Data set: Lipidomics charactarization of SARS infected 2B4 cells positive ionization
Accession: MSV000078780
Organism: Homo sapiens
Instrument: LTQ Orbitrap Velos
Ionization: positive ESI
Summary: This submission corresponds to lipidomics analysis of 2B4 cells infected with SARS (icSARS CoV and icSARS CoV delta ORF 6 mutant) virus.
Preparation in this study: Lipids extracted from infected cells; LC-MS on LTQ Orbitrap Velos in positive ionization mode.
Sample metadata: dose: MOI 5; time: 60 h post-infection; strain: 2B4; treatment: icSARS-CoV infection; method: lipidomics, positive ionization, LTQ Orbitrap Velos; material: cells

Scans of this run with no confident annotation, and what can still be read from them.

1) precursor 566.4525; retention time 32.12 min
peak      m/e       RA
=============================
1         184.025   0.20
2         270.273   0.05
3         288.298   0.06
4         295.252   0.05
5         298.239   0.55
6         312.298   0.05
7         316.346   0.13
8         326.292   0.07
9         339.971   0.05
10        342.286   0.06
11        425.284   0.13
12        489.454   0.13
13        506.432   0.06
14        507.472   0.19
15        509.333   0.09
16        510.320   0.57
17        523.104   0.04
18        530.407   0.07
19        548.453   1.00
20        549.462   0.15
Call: Ion formula C30H65NO6P+; adduct and structure open. A better scan would help confirm this.

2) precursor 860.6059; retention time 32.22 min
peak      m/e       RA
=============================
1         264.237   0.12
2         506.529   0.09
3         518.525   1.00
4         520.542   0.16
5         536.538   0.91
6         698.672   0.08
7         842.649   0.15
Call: Tentative composition C46H86NO13+. A better scan would help confirm this.

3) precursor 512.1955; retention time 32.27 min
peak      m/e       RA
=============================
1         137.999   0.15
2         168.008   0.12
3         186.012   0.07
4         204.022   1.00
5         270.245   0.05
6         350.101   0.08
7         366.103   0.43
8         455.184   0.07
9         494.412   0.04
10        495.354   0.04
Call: Ion formula C20H34NO14+; adduct and structure open. A better scan would help confirm this.

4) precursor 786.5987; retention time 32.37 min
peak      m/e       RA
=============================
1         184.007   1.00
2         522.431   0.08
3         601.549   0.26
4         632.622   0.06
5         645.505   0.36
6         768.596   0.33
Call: Ion formula C44H85NO8P+; adduct and structure open. A better scan would help confirm this.

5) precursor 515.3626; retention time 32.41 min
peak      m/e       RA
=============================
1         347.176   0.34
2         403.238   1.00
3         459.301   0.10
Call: Tentatively Irgafos 38, CCOP(Oc1c(C)cc(C(C)(C)C)cc1C(C)(C)C)Oc1c(C)cc(C(C)(C)C)cc1C(C)(C)C or a related isomer (C32H51O3P, [M+H]+).
Chance of each structure for C32H51O3P [M+H]+: Irgafos 38, CCOP(Oc1c(C)cc(C(C)(C)C)cc1C(C)(C)C)Oc1c(C)cc(C(C)(C)C)cc1C(C)(C)C, p=0.21 | CCCCOP(Oc1ccc(C(C)(C)C)cc1C(C)(C)C)Oc1ccc(C(C)(C)C)cc1C(C)(C)C (in silico), p=0.07 | tert-butyl bis(2,4-ditert-butylphenyl) phosphite, CC(C)(C)OP(Oc1ccc(C(C)(C)C)cc1C(C)(C)C)Oc1ccc(C(C)(C)C)cc1C(C)(C)C, p=0.07 | not listed, p=0.65
Peak assignments: 459.301 C28H44O3P+ (C4H8 lost) | 403.238 C24H36O3P+ | 347.176 C20H28O3P+

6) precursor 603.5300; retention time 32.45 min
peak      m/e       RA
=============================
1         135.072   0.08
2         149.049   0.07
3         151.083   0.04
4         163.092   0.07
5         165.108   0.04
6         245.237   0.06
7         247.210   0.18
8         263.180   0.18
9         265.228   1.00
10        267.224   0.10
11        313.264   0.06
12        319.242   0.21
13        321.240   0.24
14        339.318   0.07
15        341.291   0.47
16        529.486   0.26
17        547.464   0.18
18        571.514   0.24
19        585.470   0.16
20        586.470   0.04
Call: Ion formula C39H71O4+; adduct and structure open. A better scan would help confirm this.

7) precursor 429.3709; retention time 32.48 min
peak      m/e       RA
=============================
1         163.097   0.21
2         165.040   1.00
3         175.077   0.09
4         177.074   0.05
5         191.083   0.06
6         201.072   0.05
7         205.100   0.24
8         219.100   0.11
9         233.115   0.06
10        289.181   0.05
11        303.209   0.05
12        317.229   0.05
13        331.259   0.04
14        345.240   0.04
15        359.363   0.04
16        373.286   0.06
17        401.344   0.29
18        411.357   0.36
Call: Tentative composition C29H49O2+. A better scan would help confirm this. Some main peaks are unassigned, so the spectrum may be mixed.

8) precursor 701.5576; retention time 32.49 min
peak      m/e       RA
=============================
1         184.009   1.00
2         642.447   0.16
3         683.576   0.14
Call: Tentative composition C39H78N2O6P+. A better scan would help confirm this.

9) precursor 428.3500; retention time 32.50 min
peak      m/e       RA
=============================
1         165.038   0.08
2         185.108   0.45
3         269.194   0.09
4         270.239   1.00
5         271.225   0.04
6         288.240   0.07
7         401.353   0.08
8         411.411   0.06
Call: Tentative composition C28H46NO2+. A better scan would help confirm this. Some main peaks are unassigned, so the spectrum may be mixed.

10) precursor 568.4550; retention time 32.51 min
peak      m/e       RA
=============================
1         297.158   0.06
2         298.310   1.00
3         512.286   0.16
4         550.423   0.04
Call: Tentative formulas, best first: C33H62NO6+ (score 0.78, explains 69%). The first would be C33H58O6 as [M+NH4]+.

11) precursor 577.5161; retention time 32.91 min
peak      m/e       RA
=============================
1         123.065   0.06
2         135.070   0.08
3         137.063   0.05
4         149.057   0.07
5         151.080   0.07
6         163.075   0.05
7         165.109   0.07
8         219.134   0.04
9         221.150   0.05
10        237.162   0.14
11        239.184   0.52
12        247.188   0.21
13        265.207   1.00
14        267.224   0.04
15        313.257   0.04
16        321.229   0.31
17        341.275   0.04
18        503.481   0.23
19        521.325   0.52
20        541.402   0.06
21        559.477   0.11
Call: Ion formula C37H69O4+; adduct and structure open. A better scan would help confirm this.

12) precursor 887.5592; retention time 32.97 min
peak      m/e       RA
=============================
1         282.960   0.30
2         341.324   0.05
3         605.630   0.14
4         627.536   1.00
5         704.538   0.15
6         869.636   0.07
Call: Likely the lipid PI 38:4 (C47H83O13P, [M+H]+).
Peak assignments: 627.536 C41H71O4+

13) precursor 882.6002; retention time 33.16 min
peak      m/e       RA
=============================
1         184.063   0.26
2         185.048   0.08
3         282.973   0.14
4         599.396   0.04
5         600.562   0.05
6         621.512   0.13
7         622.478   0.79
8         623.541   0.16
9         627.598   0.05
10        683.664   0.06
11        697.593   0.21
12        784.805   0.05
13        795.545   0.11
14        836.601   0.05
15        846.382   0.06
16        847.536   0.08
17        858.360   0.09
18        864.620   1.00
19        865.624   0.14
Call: Tentative composition C52H85NO8P+. A better scan would help confirm this.

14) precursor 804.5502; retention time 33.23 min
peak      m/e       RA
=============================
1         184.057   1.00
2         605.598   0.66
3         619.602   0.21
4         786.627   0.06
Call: Tentative composition C46H79NO8P+. A better scan would help confirm this.

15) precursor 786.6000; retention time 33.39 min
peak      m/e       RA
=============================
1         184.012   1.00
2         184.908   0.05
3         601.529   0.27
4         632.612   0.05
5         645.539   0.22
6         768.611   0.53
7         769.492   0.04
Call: Tentative composition C44H85NO8P+. A better scan would help confirm this.
Peak assignments: 645.539 C41H74O3P+ | 601.529 C36H74O4P+
